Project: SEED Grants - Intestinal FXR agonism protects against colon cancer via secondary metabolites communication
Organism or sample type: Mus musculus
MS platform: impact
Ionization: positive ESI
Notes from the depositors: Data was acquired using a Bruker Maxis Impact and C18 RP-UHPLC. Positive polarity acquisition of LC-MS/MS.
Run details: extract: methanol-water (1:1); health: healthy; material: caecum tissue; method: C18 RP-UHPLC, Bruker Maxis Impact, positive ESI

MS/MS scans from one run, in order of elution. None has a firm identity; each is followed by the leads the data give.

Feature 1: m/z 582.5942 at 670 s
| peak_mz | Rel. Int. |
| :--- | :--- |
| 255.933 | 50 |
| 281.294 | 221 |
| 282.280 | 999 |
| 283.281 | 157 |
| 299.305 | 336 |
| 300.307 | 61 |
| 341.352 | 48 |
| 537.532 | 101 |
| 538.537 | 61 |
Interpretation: Best ion formula, uncertain: C36H76N3O2+.

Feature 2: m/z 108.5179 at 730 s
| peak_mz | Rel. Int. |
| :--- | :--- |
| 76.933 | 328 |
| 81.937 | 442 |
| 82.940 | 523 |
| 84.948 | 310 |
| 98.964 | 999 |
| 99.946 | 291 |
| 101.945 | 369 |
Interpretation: Likely inorganic or metal-containing ion. Confidence 0.80.

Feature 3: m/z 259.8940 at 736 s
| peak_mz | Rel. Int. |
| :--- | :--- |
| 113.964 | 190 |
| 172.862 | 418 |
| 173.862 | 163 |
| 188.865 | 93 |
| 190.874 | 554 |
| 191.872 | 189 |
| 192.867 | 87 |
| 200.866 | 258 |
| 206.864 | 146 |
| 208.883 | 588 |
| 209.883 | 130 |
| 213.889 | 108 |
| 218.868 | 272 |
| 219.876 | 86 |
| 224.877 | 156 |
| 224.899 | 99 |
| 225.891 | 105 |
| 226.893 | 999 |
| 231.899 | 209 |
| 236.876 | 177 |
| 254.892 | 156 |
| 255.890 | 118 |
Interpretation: Likely inorganic or metal-containing ion. Confidence 0.80.

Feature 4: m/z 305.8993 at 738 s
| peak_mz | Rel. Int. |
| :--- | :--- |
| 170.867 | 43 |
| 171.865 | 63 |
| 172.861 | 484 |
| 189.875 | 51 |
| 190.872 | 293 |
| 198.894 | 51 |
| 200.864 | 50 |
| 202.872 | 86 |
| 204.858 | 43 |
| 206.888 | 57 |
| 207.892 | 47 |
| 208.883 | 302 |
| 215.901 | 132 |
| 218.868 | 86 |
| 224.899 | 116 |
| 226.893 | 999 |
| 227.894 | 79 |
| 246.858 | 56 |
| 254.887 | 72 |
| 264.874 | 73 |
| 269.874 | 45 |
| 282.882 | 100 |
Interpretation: Likely inorganic or metal-containing ion. Confidence 0.80.

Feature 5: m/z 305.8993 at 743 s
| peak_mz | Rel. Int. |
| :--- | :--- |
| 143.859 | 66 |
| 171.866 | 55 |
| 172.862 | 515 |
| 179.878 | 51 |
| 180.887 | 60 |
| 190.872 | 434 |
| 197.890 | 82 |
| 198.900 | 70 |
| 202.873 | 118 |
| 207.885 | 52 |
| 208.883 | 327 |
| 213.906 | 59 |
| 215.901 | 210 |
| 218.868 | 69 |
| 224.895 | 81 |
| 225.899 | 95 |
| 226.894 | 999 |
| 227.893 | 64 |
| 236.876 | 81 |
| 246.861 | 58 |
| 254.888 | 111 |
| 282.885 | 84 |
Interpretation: Likely inorganic or metal-containing ion. Confidence 0.80.

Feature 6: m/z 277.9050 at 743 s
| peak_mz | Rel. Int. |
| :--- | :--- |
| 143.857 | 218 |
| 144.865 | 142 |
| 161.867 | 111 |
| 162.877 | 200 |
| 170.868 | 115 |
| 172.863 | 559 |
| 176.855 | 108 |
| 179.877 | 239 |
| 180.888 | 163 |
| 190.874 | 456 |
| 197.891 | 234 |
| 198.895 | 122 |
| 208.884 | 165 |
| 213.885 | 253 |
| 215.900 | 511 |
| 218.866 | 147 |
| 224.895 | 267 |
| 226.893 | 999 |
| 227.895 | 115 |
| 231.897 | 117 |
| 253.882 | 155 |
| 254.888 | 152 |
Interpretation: Likely inorganic or metal-containing ion. Confidence 0.80.

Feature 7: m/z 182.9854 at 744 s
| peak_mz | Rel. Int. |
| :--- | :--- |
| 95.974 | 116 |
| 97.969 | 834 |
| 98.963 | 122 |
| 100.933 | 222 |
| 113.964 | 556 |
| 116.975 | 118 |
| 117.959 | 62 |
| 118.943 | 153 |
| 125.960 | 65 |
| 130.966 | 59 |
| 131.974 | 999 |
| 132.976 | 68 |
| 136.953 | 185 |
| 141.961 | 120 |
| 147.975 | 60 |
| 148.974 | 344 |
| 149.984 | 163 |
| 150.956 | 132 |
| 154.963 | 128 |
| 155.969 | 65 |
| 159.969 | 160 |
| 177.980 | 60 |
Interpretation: Likely inorganic or metal-containing ion. Confidence 0.80.

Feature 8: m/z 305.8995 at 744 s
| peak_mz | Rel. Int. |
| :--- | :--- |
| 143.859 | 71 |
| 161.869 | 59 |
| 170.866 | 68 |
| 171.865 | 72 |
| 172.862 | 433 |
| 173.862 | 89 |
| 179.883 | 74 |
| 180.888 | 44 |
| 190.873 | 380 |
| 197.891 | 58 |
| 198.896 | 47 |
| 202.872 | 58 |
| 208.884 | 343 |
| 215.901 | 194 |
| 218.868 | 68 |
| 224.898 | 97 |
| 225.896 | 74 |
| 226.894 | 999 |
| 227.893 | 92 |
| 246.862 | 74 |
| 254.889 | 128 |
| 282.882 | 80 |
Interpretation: Likely inorganic or metal-containing ion. Confidence 0.80.

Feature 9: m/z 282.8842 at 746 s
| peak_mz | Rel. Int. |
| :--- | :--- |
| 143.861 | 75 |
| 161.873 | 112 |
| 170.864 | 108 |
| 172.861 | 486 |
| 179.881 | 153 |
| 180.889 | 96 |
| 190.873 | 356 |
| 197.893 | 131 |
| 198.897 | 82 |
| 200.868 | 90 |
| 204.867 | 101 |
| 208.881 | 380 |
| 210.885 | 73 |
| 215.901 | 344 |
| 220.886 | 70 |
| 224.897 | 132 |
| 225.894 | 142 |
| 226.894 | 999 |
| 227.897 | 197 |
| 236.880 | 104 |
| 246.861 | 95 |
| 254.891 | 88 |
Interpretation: Likely inorganic or metal-containing ion. Confidence 0.80.
